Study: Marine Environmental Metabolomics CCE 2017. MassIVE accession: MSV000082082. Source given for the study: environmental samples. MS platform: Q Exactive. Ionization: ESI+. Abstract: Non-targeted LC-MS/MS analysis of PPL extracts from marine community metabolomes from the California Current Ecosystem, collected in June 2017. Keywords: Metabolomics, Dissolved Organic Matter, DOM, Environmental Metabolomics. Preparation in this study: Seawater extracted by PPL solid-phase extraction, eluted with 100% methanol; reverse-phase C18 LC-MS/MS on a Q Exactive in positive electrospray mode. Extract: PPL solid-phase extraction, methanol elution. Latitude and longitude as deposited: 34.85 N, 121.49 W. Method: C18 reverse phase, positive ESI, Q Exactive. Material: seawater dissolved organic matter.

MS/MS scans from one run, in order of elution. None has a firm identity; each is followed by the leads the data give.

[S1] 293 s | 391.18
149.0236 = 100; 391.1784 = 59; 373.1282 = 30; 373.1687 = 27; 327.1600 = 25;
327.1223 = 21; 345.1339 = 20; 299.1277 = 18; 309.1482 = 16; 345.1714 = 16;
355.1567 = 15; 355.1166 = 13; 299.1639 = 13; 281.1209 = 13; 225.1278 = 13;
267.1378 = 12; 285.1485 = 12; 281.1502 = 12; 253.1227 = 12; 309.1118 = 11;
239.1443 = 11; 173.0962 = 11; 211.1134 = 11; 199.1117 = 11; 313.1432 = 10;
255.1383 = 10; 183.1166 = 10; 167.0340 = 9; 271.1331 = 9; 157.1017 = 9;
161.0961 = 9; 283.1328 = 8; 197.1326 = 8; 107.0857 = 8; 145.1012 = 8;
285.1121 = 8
Fragments with one fitting formula: 107.0857 C8H11+. Formula: undetermined. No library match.

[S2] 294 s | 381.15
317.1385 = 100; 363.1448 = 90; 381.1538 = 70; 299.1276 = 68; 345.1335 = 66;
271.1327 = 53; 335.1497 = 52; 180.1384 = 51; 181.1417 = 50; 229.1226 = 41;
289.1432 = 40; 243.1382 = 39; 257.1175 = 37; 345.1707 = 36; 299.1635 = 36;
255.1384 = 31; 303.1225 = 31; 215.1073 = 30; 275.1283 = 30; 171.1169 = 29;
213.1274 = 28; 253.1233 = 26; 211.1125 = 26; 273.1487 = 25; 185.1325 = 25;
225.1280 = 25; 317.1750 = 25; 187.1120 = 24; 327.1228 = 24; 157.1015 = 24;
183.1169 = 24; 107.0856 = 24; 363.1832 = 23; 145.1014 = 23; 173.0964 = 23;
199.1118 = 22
Fragments with one fitting formula: 171.1169 C13H15+, 107.0856 C8H11+. Formula: undetermined. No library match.

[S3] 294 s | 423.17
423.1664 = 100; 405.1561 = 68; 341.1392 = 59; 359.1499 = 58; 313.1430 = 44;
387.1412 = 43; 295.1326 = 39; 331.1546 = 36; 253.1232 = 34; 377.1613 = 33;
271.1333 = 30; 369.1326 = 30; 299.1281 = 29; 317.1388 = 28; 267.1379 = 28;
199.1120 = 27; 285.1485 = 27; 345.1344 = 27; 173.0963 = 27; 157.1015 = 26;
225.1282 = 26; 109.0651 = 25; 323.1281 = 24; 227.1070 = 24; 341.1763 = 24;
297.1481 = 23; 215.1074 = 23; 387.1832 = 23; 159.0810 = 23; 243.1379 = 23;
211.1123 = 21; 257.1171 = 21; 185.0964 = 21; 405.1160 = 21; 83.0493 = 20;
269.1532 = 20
Reads as metal adduct ion. (p = 0.59)

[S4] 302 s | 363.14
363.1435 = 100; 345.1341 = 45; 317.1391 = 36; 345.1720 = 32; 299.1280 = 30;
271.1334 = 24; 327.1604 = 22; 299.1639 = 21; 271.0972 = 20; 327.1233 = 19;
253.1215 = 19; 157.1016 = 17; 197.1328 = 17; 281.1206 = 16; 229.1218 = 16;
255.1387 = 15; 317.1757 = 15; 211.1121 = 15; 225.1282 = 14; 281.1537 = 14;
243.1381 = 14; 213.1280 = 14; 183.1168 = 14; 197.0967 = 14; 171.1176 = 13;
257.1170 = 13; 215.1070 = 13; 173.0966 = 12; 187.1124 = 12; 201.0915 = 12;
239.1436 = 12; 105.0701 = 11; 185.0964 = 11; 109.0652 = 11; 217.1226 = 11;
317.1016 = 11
Fragments with one fitting formula: 171.1176 C13H15+, 109.0652 C7H9O+, 105.0701 C8H9+. Formula: undetermined. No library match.

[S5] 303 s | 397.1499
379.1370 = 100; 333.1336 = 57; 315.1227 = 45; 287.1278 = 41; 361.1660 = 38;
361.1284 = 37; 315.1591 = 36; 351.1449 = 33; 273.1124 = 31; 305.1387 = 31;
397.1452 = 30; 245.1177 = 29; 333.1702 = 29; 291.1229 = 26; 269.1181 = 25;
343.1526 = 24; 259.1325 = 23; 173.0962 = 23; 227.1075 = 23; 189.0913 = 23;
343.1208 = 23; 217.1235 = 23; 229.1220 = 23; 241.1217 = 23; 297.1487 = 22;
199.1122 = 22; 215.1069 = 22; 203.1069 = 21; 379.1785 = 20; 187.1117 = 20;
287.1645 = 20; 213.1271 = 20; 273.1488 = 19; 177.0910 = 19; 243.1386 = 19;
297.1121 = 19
Formula: undetermined. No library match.

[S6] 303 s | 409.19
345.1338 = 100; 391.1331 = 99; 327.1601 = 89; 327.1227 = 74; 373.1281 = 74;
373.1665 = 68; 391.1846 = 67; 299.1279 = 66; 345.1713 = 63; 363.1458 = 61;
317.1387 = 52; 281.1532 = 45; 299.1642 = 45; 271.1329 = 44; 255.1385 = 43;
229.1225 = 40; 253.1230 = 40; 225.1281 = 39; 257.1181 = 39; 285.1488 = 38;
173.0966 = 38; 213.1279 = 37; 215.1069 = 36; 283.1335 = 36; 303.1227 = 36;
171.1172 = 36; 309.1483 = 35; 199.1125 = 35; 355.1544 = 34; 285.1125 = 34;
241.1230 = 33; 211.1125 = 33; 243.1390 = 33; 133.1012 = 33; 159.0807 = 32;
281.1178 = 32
Probably not a sample metabolite as such: calcium adduct ion, CaC17H36NO5Cl+. (p = 0.71)

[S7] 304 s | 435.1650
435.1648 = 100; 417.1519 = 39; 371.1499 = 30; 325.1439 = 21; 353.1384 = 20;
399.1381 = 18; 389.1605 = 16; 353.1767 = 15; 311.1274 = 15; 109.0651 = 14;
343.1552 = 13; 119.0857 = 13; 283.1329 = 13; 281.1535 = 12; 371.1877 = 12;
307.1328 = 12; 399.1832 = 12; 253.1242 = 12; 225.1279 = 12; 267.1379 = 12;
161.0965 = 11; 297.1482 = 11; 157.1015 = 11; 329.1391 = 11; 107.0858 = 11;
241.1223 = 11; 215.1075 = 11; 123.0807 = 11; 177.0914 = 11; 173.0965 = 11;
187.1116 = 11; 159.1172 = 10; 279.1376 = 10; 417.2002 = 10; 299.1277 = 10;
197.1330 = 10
Fragments with one fitting formula: 159.1172 C12H15+, 123.0807 C8H11O+, 119.0857 C9H11+, 109.0651 C7H9O+, 107.0858 C8H11+. Formula: undetermined. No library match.

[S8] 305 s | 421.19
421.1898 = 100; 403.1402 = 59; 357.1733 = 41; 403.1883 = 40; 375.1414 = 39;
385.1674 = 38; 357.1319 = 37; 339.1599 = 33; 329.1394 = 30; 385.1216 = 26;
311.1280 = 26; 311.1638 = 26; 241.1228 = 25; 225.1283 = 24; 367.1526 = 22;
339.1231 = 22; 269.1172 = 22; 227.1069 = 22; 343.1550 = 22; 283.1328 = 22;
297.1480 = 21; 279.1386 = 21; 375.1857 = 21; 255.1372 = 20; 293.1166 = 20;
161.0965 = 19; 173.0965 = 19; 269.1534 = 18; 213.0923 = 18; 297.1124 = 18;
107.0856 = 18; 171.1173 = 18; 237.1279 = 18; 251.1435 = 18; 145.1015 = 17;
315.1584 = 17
Reads as metal adduct ion. (p = 0.61)

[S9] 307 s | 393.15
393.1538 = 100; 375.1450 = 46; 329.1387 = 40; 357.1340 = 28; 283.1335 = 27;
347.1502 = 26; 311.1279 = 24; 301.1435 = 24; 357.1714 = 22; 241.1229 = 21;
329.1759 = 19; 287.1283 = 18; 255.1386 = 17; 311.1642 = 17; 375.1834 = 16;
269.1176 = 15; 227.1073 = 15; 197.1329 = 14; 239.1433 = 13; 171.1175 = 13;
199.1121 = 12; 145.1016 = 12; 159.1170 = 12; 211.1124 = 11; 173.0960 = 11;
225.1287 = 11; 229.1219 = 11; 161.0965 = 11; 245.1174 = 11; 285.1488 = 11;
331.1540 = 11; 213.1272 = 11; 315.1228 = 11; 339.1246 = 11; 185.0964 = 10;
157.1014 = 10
Probably not a sample metabolite as such: calcium adduct ion, CaC15H31NO6S+. (p = 0.52)

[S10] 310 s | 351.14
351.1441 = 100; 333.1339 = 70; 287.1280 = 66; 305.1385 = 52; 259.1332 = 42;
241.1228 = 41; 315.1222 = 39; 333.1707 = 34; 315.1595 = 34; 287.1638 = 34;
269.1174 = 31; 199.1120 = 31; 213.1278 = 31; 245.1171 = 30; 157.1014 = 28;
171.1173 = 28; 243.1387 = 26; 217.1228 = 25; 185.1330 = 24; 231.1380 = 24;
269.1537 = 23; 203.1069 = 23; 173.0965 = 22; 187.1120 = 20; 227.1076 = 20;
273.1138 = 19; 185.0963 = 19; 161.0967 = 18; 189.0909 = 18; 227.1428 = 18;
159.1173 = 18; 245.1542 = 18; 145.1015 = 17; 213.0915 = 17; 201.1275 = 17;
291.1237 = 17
Fragments with one fitting formula: 171.1173 C13H15+, 159.1173 C12H15+. Formula: undetermined. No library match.

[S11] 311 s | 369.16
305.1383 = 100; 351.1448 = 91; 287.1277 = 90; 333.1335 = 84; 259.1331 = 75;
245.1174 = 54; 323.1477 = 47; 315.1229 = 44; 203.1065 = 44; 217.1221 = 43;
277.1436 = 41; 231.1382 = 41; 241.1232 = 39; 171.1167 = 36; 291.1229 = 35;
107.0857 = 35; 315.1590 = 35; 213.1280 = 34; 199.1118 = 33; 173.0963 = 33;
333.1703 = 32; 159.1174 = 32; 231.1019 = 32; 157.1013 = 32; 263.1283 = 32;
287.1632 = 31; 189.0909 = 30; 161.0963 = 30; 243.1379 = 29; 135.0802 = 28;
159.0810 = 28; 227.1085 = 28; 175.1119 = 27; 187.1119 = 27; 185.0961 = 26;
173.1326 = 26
Probably not a sample metabolite as such: calcium adduct ion, CaC12H31N3O5S+. (p = 0.55)

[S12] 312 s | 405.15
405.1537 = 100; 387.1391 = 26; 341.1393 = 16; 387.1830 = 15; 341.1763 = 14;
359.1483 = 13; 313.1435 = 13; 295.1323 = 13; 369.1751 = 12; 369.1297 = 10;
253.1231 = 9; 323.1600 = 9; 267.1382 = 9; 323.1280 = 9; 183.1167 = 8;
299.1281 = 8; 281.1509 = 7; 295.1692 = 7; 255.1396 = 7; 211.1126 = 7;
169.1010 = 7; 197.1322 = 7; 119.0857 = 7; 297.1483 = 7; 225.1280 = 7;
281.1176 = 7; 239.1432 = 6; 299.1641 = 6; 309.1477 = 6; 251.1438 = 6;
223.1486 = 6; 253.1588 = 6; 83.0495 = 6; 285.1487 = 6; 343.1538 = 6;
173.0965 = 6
Reads as metal adduct ion. (p = 0.74)

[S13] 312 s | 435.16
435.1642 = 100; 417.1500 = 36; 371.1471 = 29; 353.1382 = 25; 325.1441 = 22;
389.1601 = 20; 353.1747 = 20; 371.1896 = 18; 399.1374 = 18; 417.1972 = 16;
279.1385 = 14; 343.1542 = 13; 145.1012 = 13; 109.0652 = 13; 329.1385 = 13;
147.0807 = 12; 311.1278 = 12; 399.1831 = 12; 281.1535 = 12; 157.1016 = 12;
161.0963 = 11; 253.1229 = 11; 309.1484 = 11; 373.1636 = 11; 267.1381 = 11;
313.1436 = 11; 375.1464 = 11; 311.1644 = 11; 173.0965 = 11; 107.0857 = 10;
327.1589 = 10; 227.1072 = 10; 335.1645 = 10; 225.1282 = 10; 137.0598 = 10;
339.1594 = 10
Reads as metal adduct ion. (p = 0.59)

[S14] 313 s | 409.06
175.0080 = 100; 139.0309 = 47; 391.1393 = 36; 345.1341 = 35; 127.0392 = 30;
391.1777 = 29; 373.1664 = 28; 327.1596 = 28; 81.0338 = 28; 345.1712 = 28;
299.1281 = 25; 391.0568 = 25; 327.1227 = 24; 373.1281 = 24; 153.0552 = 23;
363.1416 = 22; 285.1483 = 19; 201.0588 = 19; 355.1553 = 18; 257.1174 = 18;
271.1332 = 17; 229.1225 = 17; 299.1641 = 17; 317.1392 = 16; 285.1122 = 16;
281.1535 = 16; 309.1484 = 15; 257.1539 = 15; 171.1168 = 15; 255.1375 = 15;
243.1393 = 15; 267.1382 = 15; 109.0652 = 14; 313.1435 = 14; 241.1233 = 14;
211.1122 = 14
Fragments with one fitting formula: 171.1168 C13H15+, 153.0552 C8H9O3+, 127.0392 C6H7O3+, 109.0652 C7H9O+, 81.0338 C5H5O+. Formula: undetermined. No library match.

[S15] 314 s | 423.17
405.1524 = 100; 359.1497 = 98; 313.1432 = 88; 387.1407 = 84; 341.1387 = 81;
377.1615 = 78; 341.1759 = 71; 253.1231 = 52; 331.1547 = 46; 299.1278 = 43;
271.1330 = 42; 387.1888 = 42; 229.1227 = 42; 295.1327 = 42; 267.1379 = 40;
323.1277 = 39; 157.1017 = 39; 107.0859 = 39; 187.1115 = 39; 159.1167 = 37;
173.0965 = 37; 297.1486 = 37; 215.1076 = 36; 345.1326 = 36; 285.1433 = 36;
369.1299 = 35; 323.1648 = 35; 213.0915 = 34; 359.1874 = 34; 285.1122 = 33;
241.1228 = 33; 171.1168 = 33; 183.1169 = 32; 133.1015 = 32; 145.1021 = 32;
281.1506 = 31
Reads as metal adduct ion. A better scan would help confirm this. (p = 0.83)

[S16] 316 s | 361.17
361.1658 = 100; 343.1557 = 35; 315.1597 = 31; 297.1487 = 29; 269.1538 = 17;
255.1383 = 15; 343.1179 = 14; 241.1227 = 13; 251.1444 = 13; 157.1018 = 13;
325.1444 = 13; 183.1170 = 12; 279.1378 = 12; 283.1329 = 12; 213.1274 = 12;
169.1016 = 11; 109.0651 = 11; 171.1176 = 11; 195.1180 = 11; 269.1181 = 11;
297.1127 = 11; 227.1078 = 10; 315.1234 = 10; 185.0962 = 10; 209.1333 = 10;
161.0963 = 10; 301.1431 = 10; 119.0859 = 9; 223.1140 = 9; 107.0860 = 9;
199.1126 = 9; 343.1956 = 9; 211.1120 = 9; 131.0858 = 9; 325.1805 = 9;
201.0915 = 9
Probably not a sample metabolite as such: calcium adduct ion, CaC16H32NO3Cl+. (p = 0.55)
